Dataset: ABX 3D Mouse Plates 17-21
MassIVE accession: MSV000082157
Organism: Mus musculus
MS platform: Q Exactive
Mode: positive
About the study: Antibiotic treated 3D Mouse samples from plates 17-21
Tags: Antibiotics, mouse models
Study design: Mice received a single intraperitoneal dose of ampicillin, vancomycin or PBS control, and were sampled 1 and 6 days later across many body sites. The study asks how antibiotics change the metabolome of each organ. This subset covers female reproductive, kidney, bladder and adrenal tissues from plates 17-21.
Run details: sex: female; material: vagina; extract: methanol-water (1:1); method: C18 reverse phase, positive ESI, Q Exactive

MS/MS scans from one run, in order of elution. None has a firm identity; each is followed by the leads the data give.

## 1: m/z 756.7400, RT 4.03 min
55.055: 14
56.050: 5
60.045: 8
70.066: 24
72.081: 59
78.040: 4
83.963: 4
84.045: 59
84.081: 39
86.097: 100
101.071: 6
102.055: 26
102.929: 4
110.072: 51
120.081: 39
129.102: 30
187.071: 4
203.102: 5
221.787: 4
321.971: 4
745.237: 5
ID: No formula scored well. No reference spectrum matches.

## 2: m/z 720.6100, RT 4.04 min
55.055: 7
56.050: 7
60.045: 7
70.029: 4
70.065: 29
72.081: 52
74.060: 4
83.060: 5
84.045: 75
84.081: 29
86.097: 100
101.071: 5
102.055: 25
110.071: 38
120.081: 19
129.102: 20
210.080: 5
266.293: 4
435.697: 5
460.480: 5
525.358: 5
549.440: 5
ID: No formula scored well. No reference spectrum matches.

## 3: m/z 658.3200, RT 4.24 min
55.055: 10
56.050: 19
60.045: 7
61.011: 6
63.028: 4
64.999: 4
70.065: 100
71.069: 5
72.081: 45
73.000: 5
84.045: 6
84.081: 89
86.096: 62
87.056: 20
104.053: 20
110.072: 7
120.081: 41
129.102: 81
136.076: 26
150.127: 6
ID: No formula scored well. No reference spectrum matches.

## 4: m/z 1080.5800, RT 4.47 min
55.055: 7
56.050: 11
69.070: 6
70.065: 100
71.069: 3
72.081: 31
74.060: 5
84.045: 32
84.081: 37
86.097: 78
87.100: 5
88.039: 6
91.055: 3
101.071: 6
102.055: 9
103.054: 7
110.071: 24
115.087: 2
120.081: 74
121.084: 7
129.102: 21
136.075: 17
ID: No formula scored well. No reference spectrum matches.

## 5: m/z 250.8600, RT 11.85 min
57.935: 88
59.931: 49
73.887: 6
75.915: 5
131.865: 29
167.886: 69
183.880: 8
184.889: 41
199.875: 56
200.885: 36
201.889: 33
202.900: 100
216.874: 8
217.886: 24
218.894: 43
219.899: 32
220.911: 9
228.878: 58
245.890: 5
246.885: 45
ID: Reads as inorganic or metal-containing ion. (p = 0.80)
